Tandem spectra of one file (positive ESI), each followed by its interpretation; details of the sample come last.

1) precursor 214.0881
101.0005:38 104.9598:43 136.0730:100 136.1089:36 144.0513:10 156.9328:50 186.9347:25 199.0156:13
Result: Best ion formula, uncertain: C10H16NO2S+. A better scan would help confirm this. Much of the strong signal is not assigned to this ion. Retention time: 2.6 min.

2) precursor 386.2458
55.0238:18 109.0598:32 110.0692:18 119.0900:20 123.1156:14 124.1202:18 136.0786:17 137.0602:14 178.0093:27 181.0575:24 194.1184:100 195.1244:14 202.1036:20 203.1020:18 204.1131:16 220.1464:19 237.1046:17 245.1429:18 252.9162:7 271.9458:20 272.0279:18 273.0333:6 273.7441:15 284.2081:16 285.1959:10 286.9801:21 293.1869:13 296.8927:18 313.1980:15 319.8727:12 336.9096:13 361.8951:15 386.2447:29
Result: [M+H]+ of C22H31N3O3, probably COc1ccccc1N1CCN(CCN2C(=O)CC3(CCCC3)CC2=O)CC1. Much of the strong signal is not assigned to this ion. Retention time: 2.9 min.

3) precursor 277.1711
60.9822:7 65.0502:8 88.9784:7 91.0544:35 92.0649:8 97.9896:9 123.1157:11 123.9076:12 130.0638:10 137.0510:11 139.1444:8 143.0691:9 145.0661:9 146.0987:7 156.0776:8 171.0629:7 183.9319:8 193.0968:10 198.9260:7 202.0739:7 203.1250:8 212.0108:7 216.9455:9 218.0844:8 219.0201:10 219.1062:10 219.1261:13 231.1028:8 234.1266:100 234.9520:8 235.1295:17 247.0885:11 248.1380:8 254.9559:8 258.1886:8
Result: Best ion formula, uncertain: C19H21N2+. Likely class: Indoles and derivatives. Retention time: 3.8 min.
Peak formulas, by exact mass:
  234.1266 = C17H16N+ (loss of C2H5N)
  130.0638 = C9H8N+ (loss of C10H13N)
  123.1157 = C9H15+ (loss of C10H6N2)
  91.0544 = C7H7+ (loss of C12H14N2)

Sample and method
Mass spectrometer: maXis
Preparation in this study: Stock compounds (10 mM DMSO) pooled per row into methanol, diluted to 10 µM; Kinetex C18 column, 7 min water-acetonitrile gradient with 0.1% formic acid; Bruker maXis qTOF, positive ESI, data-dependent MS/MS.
Study design: A library of known pharmacologically active compounds was pooled by plate row and analysed by LC-MS/MS to build reference spectra for a spectral library. Each run holds a pool of compounds from one library stock plate, with no biological comparison.
Extract: methanol
Run type: standard
Dose: 10 µM
Data set: NIH Pharmacologically Active Library
